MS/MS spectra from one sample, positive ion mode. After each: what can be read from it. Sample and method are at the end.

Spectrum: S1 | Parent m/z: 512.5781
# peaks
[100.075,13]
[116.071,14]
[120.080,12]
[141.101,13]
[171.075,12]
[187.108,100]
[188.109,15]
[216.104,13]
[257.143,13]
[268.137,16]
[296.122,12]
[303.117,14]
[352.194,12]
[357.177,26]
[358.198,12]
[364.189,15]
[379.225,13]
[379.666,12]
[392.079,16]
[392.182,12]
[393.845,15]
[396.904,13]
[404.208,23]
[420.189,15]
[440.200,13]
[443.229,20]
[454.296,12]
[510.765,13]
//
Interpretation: Low-mass fragments fit 116.071 C5H10NO2+. Eluted at 2.8 min.

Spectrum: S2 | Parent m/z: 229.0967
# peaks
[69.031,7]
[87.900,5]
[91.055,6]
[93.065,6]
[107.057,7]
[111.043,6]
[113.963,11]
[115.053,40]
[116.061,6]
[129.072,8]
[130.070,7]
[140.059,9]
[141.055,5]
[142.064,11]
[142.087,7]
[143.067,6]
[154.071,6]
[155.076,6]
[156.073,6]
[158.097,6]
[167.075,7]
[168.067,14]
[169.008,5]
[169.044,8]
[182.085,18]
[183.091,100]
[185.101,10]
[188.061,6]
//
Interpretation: Tentative composition C13H13N2O2+. Eluted at 3.1 min.

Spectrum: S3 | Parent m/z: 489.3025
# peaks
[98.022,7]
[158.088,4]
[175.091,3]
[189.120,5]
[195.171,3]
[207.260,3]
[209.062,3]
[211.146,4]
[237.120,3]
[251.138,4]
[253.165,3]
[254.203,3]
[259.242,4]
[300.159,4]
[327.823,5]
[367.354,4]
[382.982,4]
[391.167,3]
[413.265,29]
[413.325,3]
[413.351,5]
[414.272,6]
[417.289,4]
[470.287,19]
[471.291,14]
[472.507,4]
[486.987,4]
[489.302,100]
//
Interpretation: Precursor loses H2O to 471.291, C2H5NO2 to 414.272. Eluted at 5.1 min.

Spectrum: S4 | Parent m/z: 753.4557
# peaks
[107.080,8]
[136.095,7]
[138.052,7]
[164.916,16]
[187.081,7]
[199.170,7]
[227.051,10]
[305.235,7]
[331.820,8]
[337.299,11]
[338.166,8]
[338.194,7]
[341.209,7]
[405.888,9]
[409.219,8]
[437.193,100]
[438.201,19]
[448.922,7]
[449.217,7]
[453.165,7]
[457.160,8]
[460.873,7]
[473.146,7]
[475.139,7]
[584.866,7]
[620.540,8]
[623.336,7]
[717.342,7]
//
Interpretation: Tentative composition C42H66NaO10+. This scan alone may not settle the call. Eluted at 6.0 min.
Fragment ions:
199.170: C12H23O2+
341.209: C20H30NaO3+
409.219: C20H34NaO7+
437.193: C24H30NaO6+
438.201: C24H31NaO6+•

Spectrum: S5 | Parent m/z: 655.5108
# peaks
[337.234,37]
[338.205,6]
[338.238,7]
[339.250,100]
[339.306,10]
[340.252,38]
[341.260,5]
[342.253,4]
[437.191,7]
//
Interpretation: Tentative composition C36H72NaO8+. This scan alone may not settle the call. Eluted at 6.3 min.
Fragment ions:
337.234: C18H34NaO4+
339.250: C18H36NaO4+
339.306: C25H39+

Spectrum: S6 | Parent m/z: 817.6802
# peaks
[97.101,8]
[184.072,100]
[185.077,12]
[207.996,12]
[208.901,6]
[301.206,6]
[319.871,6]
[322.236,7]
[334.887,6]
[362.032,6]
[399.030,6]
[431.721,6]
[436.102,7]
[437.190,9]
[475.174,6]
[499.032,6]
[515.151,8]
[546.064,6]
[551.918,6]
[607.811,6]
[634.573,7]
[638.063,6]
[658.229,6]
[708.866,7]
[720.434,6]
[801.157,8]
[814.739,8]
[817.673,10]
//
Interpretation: Likely the lipid PC O-38:2 (C46H90NO7P, [M+NH4]+). Eluted at 6.4 min.
Fragment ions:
97.101: C7H13+
817.673: precursor

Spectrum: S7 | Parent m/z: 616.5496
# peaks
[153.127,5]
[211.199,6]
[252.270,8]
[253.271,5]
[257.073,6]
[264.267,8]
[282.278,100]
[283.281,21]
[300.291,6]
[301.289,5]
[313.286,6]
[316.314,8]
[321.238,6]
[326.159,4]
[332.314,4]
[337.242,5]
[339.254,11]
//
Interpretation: Ranked ion formulas (unconfirmed): C36H74NO6+ (score 0.37, explains 45%). Eluted at 6.5 min.

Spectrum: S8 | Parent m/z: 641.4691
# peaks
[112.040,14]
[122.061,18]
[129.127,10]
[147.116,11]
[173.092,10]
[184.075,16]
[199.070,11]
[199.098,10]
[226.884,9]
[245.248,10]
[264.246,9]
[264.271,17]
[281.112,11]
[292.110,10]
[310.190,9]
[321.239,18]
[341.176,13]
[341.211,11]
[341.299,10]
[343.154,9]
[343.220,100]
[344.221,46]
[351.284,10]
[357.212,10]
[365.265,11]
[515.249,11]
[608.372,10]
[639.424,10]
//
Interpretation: Low-mass fragments fit 173.092 C7H13N2O3+, 122.061 C7H8NO+, 112.040 C5H6NO2+. Eluted at 7.2 min.

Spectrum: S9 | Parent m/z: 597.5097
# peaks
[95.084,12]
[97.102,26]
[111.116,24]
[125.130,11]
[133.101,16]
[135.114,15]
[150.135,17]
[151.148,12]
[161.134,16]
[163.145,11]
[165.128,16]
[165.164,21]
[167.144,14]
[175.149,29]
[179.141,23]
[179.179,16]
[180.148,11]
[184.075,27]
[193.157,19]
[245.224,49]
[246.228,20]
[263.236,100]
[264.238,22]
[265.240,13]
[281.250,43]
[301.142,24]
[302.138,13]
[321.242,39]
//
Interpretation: Tentative composition C36H69O6+. This scan alone may not settle the call. Eluted at 7.2 min.

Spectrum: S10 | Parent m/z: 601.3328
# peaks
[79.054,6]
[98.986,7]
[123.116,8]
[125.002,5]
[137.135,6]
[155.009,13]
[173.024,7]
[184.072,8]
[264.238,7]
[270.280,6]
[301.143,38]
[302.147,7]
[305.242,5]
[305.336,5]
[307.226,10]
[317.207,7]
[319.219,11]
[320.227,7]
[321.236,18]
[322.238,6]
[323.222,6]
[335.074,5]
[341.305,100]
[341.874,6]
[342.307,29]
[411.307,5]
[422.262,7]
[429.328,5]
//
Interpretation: Likely the lipid LPI 18:0 (C27H53O12P, [M+H]+). This scan alone may not settle the call. Eluted at 7.3 min.
Fragment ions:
79.054: C6H7+
123.116: C9H15+
307.226: C19H31O3+
323.222: C19H31O4+
335.074: C9H20O11P+
341.305: C21H41O3+

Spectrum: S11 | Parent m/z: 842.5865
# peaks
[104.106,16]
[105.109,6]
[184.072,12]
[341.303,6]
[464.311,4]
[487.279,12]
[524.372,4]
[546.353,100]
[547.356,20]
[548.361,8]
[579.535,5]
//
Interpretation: Tentative composition C46H85NO10P+. This scan alone may not settle the call. Eluted at 7.4 min.
Fragment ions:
104.106: C5H14NO+
524.372: C26H55NO7P+
579.535: C37H71O4+

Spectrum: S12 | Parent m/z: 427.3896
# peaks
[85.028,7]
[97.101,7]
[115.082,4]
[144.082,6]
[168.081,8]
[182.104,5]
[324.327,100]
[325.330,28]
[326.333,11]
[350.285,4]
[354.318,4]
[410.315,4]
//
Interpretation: Ion C25H51N2O3+, likely [M+H]+ of C25H50N2O3; structure open. Eluted at 7.5 min.
Fragment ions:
85.028: C4H5O2+
97.101: C7H13+
144.082: C10H10N+
324.327: C21H42NO+
Ranked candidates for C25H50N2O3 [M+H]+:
carboxymethyl-dimethyl-[3-(octadecanoylamino)propyl]azanium, CCCCCCCCCCCCCCCCCC(=O)NCCC[N+](C)(C)CC(=O)[O-] (20%)
CC(C)CCCCCCCCCCCCCCC(=O)NCCC[N+](C)(C)CC(=O)[O-] (4%)
not listed (76%)

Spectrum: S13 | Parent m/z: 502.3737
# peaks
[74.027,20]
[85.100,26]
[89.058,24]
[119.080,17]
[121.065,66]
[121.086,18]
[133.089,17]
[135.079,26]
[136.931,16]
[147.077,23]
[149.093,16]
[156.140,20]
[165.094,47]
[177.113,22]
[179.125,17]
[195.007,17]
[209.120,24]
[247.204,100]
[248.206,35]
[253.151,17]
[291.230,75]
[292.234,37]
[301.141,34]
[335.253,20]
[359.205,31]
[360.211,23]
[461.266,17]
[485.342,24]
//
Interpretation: Composition C27H52NO7+; not identified further. This scan alone may not settle the call. Eluted at 7.5 min.

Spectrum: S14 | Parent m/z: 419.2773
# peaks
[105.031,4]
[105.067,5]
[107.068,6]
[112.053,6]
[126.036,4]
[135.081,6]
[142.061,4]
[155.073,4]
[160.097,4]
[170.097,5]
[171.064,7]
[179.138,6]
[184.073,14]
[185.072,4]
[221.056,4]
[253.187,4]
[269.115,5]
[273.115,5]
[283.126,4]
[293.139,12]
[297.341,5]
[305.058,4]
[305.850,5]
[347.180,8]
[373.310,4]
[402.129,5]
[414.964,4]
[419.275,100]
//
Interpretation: Low-mass fragments fit 170.097 C12H12N+, 142.061 C5H8N3O2+, 135.081 C9H11O+. Eluted at 7.5 min.

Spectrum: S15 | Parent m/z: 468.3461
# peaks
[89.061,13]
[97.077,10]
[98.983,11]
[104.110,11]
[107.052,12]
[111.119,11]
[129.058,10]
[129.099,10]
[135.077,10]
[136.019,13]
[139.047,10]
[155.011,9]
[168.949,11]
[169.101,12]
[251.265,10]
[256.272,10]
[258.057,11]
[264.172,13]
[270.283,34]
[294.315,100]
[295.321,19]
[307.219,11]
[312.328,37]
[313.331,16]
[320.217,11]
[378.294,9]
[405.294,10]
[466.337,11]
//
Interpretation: Tentative composition C23H51NO6P+. This scan alone may not settle the call. Eluted at 7.7 min.

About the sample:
Study organism: Homo sapiens
Instrument: maXis
Study design: Co-cultures of cystic fibrosis sputum samples with fermented food samples were grown in the WinCF system. Designs include fermented foods alone, sputum alone, sputum with food, and fermented foods at varying pH.
Material: fermented food
Food sample: FF5
Project: CF Sputum vs. Food
